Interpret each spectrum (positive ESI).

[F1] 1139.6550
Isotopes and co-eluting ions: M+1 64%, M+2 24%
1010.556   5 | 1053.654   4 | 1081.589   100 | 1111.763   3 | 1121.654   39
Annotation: Likely Aureobasidin A, CCC(C)C1NC(=O)C2CCCN2C(=O)C(Cc2ccccc2)N(C)C(=O)C(Cc2ccccc2)NC(=O)C(C(C)C)N(C)C(=O)C(C(C)CC)OC(=O)C(C(C)(C)O)N(C)C(=O)C(CC(C)C)NC(=O)C(C(C)C)N(C)C1=O or a close isomer (C60H92N8O11, [M+K]+). Another ion of the same compound would help confirm this. RT = 2800 s CE 35.

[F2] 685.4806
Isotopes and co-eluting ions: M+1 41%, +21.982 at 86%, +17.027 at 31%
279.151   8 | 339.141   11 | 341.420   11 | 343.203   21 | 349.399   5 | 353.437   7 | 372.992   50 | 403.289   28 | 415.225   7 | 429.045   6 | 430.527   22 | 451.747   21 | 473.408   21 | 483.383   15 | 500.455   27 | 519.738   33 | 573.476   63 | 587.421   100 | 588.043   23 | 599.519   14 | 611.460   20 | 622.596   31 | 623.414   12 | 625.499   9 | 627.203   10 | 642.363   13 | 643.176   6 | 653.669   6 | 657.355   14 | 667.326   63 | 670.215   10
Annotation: Ion formula probably C38H70O8P+. This scan alone may not settle the call. RT = 2791 s CE 35.

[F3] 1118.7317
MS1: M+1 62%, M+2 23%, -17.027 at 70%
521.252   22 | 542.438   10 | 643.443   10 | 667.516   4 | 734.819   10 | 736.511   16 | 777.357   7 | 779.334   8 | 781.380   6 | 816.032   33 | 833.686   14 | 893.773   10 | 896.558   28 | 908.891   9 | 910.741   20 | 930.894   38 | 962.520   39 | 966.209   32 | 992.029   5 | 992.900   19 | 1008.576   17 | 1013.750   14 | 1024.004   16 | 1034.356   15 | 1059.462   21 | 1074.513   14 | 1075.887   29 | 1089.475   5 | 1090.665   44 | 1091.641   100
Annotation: Ion formula probably C60H96N9O11+. Another ion of the same compound would help confirm this. Much of the strong signal is not assigned to this ion. RT = 2793 s CE 35.

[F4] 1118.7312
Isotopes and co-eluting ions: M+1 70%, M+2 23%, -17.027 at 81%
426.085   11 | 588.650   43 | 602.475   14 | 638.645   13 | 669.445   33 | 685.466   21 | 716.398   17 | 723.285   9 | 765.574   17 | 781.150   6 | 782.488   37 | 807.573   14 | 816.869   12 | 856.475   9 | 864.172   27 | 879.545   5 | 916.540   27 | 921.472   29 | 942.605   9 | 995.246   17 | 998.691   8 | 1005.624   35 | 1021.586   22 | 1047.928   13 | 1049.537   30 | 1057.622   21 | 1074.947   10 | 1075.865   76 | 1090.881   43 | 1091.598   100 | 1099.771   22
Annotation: Ion formula probably C60H96N9O11+. Another ion of the same compound would help confirm this. Much of the strong signal is not assigned to this ion. RT = 2796 s CE 35.

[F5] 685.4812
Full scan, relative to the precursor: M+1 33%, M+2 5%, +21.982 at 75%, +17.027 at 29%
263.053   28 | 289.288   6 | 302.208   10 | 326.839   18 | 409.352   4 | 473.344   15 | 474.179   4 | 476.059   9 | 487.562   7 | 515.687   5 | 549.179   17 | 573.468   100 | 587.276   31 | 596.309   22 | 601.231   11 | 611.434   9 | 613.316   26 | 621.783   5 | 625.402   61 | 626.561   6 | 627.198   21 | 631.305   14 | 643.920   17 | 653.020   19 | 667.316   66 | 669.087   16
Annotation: Ion formula probably C38H70O8P+. This scan alone may not settle the call. Much of the strong signal is not assigned to this ion. RT = 2793 s CE 35.

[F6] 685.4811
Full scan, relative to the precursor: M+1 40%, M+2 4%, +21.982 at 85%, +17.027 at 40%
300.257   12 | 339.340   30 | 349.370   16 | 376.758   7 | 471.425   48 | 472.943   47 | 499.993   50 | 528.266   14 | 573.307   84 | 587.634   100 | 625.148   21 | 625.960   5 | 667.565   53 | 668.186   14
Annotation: Ion formula probably C38H70O8P+. This scan alone may not settle the call. Much of the strong signal is not assigned to this ion. RT = 2789 s CE 35.

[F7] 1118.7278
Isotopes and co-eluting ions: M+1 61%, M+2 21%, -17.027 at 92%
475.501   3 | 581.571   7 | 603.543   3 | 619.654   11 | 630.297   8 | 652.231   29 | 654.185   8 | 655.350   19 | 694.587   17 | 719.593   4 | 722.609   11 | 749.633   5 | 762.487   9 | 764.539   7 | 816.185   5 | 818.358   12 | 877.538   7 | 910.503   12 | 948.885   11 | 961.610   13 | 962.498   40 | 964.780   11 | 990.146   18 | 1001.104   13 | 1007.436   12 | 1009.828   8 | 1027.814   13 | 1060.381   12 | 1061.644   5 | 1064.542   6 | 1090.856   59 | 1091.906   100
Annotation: Ion formula probably C60H96N9O11+. Another ion of the same compound would help confirm this. Much of the strong signal is not assigned to this ion. RT = 2797 s CE 35.

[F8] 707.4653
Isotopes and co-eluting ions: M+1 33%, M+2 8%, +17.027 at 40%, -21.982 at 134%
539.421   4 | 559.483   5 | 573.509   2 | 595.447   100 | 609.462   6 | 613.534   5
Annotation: Ion formula probably C38H69NaO8P+. Another ion of the same compound would help confirm this. RT = 2794 s CE 35.

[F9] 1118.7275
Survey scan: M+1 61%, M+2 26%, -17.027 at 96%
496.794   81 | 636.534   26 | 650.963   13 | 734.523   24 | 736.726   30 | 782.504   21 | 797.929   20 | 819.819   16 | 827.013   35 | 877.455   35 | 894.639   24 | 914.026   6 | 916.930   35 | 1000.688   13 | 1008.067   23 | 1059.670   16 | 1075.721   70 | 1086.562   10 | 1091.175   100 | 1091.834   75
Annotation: Ion formula probably C60H96N9O11+. Another ion of the same compound would help confirm this. Much of the strong signal is not assigned to this ion. RT = 2787 s CE 35.

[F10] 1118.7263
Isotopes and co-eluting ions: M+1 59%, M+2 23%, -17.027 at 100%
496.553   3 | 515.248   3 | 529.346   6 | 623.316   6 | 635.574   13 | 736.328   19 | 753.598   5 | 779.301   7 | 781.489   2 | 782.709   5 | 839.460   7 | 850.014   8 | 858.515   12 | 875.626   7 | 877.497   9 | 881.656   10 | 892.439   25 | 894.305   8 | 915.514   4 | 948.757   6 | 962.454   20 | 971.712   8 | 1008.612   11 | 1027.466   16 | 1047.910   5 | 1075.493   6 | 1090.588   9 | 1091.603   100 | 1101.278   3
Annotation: Ion formula probably C60H96N9O11+. Another ion of the same compound would help confirm this. Much of the strong signal is not assigned to this ion. RT = 2792 s CE 35.

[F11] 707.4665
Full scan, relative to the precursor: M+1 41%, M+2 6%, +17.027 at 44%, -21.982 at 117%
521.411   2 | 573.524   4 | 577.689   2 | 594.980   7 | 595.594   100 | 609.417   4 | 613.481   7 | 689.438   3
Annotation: Ion formula probably C38H69NaO8P+. Another ion of the same compound would help confirm this. Much of the strong signal is not assigned to this ion. RT = 2790 s CE 35.

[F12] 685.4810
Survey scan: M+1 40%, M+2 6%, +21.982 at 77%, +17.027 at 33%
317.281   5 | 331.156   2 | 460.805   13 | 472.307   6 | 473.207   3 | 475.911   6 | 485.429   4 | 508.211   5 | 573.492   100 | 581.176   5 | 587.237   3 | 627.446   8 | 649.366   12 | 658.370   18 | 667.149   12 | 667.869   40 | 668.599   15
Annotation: Ion formula probably C38H70O8P+. This scan alone may not settle the call. Much of the strong signal is not assigned to this ion. RT = 2787 s CE 35.

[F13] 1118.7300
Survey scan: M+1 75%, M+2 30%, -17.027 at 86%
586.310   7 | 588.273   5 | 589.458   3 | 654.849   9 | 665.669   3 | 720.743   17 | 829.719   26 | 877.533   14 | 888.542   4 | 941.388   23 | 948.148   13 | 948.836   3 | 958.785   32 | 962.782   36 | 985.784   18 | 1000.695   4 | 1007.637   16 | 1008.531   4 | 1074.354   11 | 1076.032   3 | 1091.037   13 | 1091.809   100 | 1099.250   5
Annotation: Ion formula probably C60H96N9O11+. Another ion of the same compound would help confirm this. Much of the strong signal is not assigned to this ion. RT = 2789 s CE 35.

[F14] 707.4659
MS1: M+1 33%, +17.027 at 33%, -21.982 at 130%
451.054   3 | 503.532   2 | 559.564   2 | 573.480   3 | 595.442   100 <C33H65NaO5P+> | 609.354   5 <C31H55NaO8P+ (C7H14 lost)> | 613.605   9
Annotation: A weak lead: PA 35:3, C38H69O8P, [M+Na]+. Another ion of the same compound would help confirm this. RT = 2788 s CE 35.

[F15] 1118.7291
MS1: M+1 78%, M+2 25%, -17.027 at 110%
472.244   11 | 517.454   37 | 544.573   7 | 587.565   4 | 588.588   7 | 590.151   40 | 745.466   12 | 763.784   8 | 784.143   3 | 861.405   41 | 877.461   49 | 928.591   17 | 937.861   13 | 962.425   22 | 984.100   7 | 1047.818   8 | 1056.936   6 | 1074.714   14 | 1088.800   16 | 1090.607   15 | 1091.711   100 <C59H95N8O11+ (HCN lost)> | 1100.916   31
Annotation: Tentatively Aureobasidin A, CCC(C)C1NC(=O)C2CCCN2C(=O)C(Cc2ccccc2)N(C)C(=O)C(Cc2ccccc2)NC(=O)C(C(C)C)N(C)C(=O)C(C(C)CC)OC(=O)C(C(C)(C)O)N(C)C(=O)C(CC(C)C)NC(=O)C(C(C)C)N(C)C1=O or a related isomer (C60H92N8O11, [M+NH4]+). Another ion of the same compound would help confirm this. RT = 2800 s CE 35.

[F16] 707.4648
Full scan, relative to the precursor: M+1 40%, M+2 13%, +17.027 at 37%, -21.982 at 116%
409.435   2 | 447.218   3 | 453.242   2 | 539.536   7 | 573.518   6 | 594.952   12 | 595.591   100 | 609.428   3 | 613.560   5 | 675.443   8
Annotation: Ion formula probably C38H69NaO8P+. Another ion of the same compound would help confirm this. Much of the strong signal is not assigned to this ion. RT = 2791 s CE 35.

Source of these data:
Study organism: Brassica oleracea var. capitata
MS platform: LTQ-FT (Thermo Fisher Scientific)
Run details: cultivar: Satsukiou; tissue: leaf; organism: Brassica oleracea var. capitata
Project: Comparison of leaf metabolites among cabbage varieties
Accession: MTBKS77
